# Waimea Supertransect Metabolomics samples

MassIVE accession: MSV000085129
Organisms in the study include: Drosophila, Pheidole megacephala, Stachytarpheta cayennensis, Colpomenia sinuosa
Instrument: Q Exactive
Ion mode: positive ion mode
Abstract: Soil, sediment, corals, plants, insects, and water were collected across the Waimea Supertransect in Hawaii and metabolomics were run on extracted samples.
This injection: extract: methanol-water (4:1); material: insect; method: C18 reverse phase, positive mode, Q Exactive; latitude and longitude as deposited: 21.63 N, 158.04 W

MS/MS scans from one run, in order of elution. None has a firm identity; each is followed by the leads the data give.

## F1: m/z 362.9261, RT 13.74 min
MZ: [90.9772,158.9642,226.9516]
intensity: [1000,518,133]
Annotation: Reads as salt cluster ion (C5H5O10Na6+).

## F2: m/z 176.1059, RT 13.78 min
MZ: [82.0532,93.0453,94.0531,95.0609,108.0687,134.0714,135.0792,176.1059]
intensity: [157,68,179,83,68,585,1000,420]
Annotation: By mass alone: 134.0714 C7H8N3+. No formula scored well. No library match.

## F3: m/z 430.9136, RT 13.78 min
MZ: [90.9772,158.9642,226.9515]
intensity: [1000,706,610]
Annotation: Likely inorganic or metal-containing ion.

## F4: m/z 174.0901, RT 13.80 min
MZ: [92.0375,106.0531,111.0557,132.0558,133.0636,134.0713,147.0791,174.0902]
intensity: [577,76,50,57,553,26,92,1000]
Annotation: Precursor loses HCN to 147.0791. By mass alone: 132.0558 C7H6N3+. No formula scored well. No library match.

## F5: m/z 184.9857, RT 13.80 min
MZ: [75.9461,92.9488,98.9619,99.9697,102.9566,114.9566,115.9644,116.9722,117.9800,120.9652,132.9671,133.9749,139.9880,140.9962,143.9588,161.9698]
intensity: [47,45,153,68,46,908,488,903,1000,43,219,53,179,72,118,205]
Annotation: Likely inorganic or metal-containing ion.

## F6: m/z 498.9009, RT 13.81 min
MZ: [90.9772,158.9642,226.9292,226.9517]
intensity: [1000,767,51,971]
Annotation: Reads as salt cluster ion (C7H3O10F6Na6+).

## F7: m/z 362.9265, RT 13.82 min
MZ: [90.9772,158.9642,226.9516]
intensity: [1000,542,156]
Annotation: Reads as salt cluster ion (C5H5O10Na6+).

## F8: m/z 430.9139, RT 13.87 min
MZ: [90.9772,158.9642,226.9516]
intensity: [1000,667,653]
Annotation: Reads as salt cluster ion (C6H6O12Na7+).

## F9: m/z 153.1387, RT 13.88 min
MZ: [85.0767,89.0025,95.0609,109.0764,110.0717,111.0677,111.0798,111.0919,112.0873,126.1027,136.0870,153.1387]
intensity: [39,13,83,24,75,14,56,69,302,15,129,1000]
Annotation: Precursor loses C3H6 to 111.0919, C5H8 to 85.0767. Ion formula probably C9H17N2+. The call may need more than this one scan.

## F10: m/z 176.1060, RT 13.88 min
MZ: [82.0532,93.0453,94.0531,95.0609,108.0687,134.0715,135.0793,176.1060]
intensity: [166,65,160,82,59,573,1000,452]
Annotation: By mass alone: 134.0715 C7H8N3+. No formula scored well. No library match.

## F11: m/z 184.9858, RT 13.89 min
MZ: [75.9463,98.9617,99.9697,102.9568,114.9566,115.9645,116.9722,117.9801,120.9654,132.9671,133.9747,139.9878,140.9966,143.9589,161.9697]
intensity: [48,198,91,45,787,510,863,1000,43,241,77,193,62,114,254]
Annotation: Likely inorganic or metal-containing ion.

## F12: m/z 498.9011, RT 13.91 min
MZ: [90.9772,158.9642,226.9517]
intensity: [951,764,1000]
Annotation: Reads as salt cluster ion (C7H3O10F6Na6+).

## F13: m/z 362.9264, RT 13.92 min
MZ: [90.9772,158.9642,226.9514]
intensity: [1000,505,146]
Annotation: Reads as salt cluster ion (C5H5O10Na6+).

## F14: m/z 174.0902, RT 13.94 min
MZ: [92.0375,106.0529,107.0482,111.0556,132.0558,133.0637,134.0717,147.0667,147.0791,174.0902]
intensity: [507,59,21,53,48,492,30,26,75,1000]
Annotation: Precursor loses HCN to 147.0791. By mass alone: 134.0717 C7H8N3+, 132.0558 C7H6N3+. No formula scored well. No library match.

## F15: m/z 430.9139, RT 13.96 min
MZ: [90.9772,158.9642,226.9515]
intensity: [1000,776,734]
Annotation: Reads as salt cluster ion (C6H6O12Na7+).

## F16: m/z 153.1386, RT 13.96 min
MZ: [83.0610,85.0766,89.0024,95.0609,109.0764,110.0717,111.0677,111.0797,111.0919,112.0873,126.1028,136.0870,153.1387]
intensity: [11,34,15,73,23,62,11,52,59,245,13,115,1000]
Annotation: Precursor loses C3H6 to 111.0919, C5H8 to 85.0766. Ion formula probably C9H17N2+. The call may need more than this one scan.

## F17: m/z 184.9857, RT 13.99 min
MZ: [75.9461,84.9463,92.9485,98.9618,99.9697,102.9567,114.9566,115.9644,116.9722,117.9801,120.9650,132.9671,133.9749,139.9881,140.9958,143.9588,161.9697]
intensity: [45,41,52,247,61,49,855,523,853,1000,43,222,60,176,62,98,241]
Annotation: Likely inorganic or metal-containing ion.

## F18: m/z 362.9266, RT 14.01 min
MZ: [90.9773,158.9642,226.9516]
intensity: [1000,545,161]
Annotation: Reads as salt cluster ion (C5H5O10Na6+).

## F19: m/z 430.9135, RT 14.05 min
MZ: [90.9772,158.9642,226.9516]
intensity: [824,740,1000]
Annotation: Likely inorganic or metal-containing ion.

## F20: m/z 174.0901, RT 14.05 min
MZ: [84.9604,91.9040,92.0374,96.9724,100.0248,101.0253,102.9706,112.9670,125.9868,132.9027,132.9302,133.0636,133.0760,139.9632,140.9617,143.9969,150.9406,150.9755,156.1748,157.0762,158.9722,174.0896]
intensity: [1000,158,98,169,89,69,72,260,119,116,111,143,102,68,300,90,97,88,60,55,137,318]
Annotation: By mass alone: 133.0760 C8H9N2+. No formula scored well. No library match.

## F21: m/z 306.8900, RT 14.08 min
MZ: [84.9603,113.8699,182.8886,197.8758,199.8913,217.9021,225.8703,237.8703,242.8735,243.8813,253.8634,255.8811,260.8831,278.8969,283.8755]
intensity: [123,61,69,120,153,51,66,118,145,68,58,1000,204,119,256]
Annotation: Likely inorganic or metal-containing ion.

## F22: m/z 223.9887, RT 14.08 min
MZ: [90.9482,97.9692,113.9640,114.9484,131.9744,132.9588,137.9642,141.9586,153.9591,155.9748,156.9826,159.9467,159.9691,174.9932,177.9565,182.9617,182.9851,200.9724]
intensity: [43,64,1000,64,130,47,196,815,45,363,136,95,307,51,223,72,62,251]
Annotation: Likely inorganic or metal-containing ion.
